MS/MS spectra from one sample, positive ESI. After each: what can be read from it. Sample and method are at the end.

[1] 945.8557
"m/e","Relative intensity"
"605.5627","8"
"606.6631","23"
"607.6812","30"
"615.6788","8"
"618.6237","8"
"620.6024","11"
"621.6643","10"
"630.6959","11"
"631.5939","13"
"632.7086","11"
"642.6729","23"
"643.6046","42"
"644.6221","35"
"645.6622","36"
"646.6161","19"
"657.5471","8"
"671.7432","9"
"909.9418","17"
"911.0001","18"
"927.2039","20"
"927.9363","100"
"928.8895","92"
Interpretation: Best ion formula, uncertain: C59H113N2O6+. Another ion of the same compound would help confirm this. Retention time: 71.9 min.

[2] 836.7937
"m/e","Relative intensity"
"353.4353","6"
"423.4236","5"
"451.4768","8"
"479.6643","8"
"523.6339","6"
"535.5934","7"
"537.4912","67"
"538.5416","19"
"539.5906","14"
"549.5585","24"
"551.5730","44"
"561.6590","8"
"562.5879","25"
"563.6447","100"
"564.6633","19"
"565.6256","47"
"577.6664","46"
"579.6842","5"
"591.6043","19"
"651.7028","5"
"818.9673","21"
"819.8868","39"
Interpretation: Best ion formula, uncertain: C53H104NO5+. What was isolated is the M+2 isotope of that ion. Retention time: 71.9 min.

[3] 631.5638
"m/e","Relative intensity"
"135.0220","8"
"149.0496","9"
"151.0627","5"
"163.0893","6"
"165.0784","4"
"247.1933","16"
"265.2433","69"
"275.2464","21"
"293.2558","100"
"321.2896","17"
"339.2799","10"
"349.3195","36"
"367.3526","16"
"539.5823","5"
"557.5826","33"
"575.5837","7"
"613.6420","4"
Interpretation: Ion formula C41H75O4+; adduct and structure open. A better scan would help confirm this. Some main peaks are unassigned, so the spectrum may be mixed. Retention time: 71.9 min.

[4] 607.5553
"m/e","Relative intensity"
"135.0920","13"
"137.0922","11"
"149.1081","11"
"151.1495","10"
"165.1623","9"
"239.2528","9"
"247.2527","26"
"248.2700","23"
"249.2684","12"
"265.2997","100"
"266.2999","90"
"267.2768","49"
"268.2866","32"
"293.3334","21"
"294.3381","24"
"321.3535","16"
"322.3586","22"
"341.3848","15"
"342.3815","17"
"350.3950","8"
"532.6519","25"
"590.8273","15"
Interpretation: Best ion formula, uncertain: C39H73O4+. What was isolated is the M+2 isotope of that ion. Retention time: 72.0 min.

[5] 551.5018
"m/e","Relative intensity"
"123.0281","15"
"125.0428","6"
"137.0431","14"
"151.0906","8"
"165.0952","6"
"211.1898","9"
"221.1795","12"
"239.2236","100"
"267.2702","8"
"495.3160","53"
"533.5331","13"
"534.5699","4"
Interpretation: Ion formula C35H67O4+; adduct and structure open. A better scan would help confirm this. Retention time: 72.0 min.

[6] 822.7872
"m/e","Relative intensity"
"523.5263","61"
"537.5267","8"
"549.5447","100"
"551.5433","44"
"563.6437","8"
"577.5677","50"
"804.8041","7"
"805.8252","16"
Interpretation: Best ion formula, uncertain: C52H104NO5+. A better scan would help confirm this. Retention time: 72.1 min.

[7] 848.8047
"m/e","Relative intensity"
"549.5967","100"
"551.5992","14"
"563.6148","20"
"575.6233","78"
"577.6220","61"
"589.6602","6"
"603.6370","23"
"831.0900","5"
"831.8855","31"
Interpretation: Best ion formula, uncertain: C54H106NO5+. A better scan would help confirm this. Retention time: 72.1 min.

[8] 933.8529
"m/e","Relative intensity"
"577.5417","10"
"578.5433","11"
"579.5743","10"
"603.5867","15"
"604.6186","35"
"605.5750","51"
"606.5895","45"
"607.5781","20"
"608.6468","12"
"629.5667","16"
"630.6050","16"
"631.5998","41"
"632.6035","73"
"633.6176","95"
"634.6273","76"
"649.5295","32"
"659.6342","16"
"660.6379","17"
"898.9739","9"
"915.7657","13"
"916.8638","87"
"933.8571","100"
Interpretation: Best ion formula, uncertain: C58H113N2O6+. A better scan would help confirm this. Estimated probability 0.70. Retention time: 72.1 min.
Peak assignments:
  607.5781 C38H75N2O3+
  630.6050 C38H80NO5+
  631.5998 C37H79N2O5+
  633.6176 C42H81O3+
  649.5295 C39H71NO6+•
  659.6342 C44H83O3+
  933.8571 C58H113N2O6+ precursor

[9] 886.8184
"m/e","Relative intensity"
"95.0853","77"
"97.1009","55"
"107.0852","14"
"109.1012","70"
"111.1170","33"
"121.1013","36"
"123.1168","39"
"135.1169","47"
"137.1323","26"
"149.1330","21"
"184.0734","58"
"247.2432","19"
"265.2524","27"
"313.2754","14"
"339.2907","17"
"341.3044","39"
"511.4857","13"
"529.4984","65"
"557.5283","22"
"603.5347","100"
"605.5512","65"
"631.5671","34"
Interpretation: Small ions: 149.1330 C11H17+, 137.1323 C10H17+, 135.1169 C10H15+, 123.1168 C9H15+, 121.1013 C9H13+, 111.1170 C8H15+, 109.1012 C8H13+, 107.0852 C8H11+, 97.1009 C7H13+, 95.0853 C7H11+. Formula: undetermined. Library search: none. Retention time: 72.1 min.

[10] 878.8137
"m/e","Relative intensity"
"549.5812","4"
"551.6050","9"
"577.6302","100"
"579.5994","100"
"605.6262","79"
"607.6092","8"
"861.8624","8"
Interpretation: Best ion formula, uncertain: C55H108NO6+. Estimated probability 0.80. Retention time: 72.1 min.
Peak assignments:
  577.6302 C40H81O+
  605.6262 C41H81O2+

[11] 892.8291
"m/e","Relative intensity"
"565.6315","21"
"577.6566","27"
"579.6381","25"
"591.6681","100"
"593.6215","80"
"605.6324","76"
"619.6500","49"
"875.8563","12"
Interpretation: Best ion formula, uncertain: C56H110NO6+. A better scan would help confirm this. Retention time: 72.1 min.

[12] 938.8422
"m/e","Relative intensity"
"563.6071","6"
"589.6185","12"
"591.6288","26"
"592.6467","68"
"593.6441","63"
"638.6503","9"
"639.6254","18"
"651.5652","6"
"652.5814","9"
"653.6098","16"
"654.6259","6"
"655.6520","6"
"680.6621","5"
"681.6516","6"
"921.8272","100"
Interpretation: Best ion formula, uncertain: C61H110NO5+. What was isolated is the M+2 isotope of that ion. Retention time: 72.2 min.

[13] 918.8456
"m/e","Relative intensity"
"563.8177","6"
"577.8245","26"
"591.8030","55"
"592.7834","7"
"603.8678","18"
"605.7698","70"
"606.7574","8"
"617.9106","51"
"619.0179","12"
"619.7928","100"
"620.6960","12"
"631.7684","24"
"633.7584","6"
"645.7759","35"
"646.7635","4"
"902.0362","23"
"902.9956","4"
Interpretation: Best ion formula, uncertain: C58H112NO6+. Retention time: 72.2 min.

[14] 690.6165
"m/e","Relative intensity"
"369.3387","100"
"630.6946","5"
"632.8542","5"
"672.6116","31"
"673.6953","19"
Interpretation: Best ion formula, uncertain: C47H80NO2+. Estimated probability 0.56. Retention time: 72.2 min.
Peak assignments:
  369.3387 C26H43N+•

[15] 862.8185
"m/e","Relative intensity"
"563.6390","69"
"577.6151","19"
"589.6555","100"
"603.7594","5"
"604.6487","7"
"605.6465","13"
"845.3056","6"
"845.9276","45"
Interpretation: Best ion formula, uncertain: C55H108NO5+. A better scan would help confirm this. Retention time: 72.3 min.

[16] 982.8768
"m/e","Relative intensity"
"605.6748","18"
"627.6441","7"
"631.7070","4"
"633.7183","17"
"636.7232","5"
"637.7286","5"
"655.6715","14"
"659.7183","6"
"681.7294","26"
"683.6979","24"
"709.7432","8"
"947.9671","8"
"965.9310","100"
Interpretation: Best ion formula, uncertain: C63H116NO6+. Some main peaks are unassigned, so the spectrum may be mixed. Retention time: 72.3 min.

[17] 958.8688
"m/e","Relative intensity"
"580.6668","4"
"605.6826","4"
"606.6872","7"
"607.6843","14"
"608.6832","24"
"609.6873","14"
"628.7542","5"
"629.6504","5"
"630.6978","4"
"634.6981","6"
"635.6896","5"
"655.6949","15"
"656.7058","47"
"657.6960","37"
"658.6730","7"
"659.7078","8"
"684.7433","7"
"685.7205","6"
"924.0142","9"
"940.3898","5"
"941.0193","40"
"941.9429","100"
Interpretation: Best ion formula, uncertain: C61H114NO6+. What was isolated is the M+2 isotope of that ion. Retention time: 72.3 min.

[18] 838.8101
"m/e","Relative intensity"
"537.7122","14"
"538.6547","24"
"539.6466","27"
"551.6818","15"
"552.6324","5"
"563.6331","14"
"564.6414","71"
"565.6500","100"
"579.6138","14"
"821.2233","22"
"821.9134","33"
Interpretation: Best ion formula, uncertain: C53H106NO5+. What was isolated is the M+2 isotope of that ion. Retention time: 72.3 min.

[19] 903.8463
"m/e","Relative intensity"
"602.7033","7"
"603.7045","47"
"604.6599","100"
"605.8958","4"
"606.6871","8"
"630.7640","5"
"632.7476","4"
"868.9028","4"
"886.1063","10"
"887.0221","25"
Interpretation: Best ion formula, uncertain: C57H111N2O5+. Another ion of the same compound would help confirm this. Retention time: 72.4 min.

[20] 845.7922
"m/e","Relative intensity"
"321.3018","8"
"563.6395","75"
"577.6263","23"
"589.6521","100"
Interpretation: Best ion formula, uncertain: C55H105O5+. A better scan would help confirm this. Retention time: 72.4 min.

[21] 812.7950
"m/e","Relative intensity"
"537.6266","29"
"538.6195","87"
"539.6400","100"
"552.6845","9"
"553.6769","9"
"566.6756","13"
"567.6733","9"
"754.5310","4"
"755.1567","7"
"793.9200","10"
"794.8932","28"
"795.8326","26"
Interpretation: Best ion formula, uncertain: C51H104NO5+. What was isolated is the M+2 isotope of that ion. Retention time: 72.4 min.

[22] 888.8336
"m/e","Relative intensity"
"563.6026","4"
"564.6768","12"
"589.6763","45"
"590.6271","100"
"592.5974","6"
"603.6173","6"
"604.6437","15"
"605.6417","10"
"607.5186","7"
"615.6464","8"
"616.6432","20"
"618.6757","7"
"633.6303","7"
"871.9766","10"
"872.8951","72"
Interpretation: Best ion formula, uncertain: C57H110NO5+. Retention time: 72.4 min.

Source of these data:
Organism: Homo sapiens
MS platform: LTQ Orbitrap Velos
Preparation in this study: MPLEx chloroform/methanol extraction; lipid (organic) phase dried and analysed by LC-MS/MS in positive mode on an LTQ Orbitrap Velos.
Time: 3 hours
Treatment: MERS-CoV delta4b mutant infection
Material: Calu-3 2B4 cells
Method: lipidomics, positive mode
Project: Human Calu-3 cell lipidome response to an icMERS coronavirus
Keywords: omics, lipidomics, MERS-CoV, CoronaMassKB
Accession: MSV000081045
